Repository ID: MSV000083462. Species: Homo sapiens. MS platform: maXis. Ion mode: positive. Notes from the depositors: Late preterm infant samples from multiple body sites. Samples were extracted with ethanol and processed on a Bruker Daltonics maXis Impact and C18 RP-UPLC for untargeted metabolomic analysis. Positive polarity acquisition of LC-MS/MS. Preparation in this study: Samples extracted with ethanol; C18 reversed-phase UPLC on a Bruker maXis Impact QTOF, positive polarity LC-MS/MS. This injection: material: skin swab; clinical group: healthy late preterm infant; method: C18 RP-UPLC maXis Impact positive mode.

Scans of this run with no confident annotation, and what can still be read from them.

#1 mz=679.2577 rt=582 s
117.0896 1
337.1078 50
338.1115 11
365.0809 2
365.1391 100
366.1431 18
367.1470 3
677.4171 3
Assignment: Tentative formulas, best first: C33H43O15+ (94% of fragment height); C31H44NaO15+ (94% of fragment height).

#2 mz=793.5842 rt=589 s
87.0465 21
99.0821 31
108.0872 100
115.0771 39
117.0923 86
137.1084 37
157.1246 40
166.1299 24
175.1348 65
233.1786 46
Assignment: Low-mass fragments fit 137.1084 C8H13N2+.

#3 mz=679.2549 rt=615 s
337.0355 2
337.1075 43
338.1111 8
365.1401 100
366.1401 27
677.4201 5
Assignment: Tentative formulas, best first: C40H39O10+ (92% of fragment height).

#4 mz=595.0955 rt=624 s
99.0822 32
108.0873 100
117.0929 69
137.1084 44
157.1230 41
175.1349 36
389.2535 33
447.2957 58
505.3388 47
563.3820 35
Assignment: Low-mass fragments fit 137.1084 C8H13N2+, 117.0929 C6H13O2+, 99.0822 C6H11O+.

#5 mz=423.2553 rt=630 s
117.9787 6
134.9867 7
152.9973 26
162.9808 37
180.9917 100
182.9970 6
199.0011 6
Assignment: C20H40O7P+; most likely C20H39O7P as [M+H]+. No structure assigned. This scan alone may not settle the call.
Fragment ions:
  m/z 162.9808 C4H4O5P+
  m/z 180.9917 C4H6O6P+
Chance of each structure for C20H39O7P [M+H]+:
  26% dibutyl 2-dibutoxyphosphorylbutanedioate, CCCCOC(=O)CC(C(=O)OCCCC)P(=O)(OCCCC)OCCCC
  10% (1,4-dioctoxy-1,4-dioxobutan-2-yl)phosphonic acid, CCCCCCCCOC(=O)CC(C(=O)OCCCCCCCC)P(=O)(O)O
  64% something else

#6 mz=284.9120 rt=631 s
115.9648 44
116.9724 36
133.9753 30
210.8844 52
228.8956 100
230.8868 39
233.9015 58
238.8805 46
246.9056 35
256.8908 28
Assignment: Likely inorganic or metal-containing ion.

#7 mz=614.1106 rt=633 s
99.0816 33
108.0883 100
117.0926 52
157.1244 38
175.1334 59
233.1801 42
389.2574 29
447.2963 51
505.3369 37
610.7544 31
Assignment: Low-mass fragments fit 157.1244 C9H17O2+.

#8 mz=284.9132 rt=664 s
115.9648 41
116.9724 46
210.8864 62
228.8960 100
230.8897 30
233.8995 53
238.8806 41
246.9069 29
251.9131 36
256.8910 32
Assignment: Likely inorganic or metal-containing ion.

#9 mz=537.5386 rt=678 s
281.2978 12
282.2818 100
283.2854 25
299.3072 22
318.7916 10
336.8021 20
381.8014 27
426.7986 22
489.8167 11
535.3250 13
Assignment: [M+H]+ of C34H68N2O2; a weak lead is N-[2-(hexadecanoylamino)ethyl]hexadecanamide, CCCCCCCCCCCCCCCC(=O)NCCNC(=O)CCCCCCCCCCCCCCC or something close to it. Likely class: Fatty Acyls.
Fragment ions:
  m/z 281.2978 C18H37N2+
  m/z 282.2818 C18H36NO+
  m/z 299.3072 C18H39N2O+
Chance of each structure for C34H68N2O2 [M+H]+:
  65% N-[2-(hexadecanoylamino)ethyl]hexadecanamide, CCCCCCCCCCCCCCCC(=O)NCCNC(=O)CCCCCCCCCCCCCCC
  35% something else

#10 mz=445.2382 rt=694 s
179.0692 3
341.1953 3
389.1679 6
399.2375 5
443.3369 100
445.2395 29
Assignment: Best ion formula, uncertain: C20H39NaO7P+. This scan alone may not settle the call. Some main peaks are unassigned, so the spectrum may be mixed.

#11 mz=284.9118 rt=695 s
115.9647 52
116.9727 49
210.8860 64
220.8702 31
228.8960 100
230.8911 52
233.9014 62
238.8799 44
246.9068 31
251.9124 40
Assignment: Likely inorganic or metal-containing ion.

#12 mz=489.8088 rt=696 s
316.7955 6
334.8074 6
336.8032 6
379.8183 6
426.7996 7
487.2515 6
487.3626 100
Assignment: Likely inorganic or metal-containing ion.

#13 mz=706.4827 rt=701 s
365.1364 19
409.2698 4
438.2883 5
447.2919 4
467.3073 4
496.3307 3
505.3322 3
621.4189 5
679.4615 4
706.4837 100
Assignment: Tentative formulas, best first: C40H69NO7P+ (88% of fragment height).

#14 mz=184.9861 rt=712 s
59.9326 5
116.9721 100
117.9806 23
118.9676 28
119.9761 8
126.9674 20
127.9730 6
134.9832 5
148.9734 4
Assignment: Likely inorganic or metal-containing ion.

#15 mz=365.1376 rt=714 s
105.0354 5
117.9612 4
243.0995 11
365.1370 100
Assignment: Ion formula C20H22NaO5+; adduct and structure open. This scan alone may not settle the call.
Fragment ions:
  m/z 105.0354 C7H5O+
  m/z 365.1370 precursor
Chance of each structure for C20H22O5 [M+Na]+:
  34% Di(propylene glycol) dibenzoate, CC(COCC(C)OC(=O)c1ccccc1)OC(=O)c1ccccc1
  4% 3-(2-benzoyloxypropoxy)propyl benzoate, CC(COCCCOC(=O)c1ccccc1)OC(=O)c1ccccc1
  4% 2-(2-benzoyloxypropoxy)propyl benzoate, CC(COC(=O)c1ccccc1)OCC(C)OC(=O)c1ccccc1
  58% something else

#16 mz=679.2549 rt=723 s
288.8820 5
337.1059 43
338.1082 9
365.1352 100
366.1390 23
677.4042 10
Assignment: Tentative formulas, best first: C40H39O10+ (82% of fragment height).

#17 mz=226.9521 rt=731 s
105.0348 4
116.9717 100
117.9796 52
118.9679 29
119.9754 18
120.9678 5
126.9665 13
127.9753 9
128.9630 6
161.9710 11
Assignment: Likely inorganic or metal-containing ion.

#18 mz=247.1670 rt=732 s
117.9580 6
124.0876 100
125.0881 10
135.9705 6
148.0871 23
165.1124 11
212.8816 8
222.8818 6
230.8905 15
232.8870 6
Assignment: [2M+H]+ of C6H9N3; best candidate, uncertain: 2-amino-4,6-dimethylpyrimidine, Cc1cc(C)nc(N)n1. Likely class: Diazines. This ion alone may not settle the call.
Fragment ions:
  m/z 124.0876 C6H10N3+
  m/z 148.0871 C8H10N3+ (C4H9N3 lost)
  m/z 165.1124 C8H13N4+ (C4H6N2 lost)

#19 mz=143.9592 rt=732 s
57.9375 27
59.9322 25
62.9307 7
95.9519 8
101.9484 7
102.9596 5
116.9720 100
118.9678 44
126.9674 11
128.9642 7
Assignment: Likely inorganic or metal-containing ion.

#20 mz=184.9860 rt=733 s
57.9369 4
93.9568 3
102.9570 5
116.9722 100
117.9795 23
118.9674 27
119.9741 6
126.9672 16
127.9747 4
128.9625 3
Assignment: Likely inorganic or metal-containing ion.

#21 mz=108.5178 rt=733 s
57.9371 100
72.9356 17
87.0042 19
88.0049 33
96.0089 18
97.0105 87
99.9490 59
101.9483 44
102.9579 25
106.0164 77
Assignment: Likely inorganic or metal-containing ion. This scan alone may not settle the call.

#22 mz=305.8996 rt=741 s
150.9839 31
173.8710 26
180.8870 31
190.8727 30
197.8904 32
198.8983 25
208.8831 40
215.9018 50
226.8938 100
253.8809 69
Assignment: Likely inorganic or metal-containing ion.

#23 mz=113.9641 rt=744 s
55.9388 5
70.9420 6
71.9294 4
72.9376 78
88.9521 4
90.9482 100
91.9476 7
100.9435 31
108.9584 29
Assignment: Likely inorganic or metal-containing ion.

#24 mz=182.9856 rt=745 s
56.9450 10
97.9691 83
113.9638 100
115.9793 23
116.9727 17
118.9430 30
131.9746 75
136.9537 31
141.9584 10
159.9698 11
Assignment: Likely inorganic or metal-containing ion.

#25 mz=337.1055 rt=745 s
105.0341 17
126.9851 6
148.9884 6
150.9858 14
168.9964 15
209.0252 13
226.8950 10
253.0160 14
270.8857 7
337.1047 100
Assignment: Best ion formula, uncertain: C18H18NaO5+. This scan alone may not settle the call.

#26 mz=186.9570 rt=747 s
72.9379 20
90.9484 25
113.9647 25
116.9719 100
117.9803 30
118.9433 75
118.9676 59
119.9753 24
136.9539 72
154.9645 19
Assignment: Likely inorganic or metal-containing ion.

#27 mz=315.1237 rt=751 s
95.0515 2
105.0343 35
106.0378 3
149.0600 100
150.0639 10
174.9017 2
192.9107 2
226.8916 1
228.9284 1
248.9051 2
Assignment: Likely Diethylene glycol dibenzoate, O=C(OCCOCCOC(=O)c1ccccc1)c1ccccc1 or a close isomer (C18H18O5, [M+H]+).
Fragment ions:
  m/z 105.0343 C7H5O+
  m/z 149.0600 C9H9O2+
Chance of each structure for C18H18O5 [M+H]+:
  42% Diethylene glycol dibenzoate, O=C(OCCOCCOC(=O)c1ccccc1)c1ccccc1
  58% something else
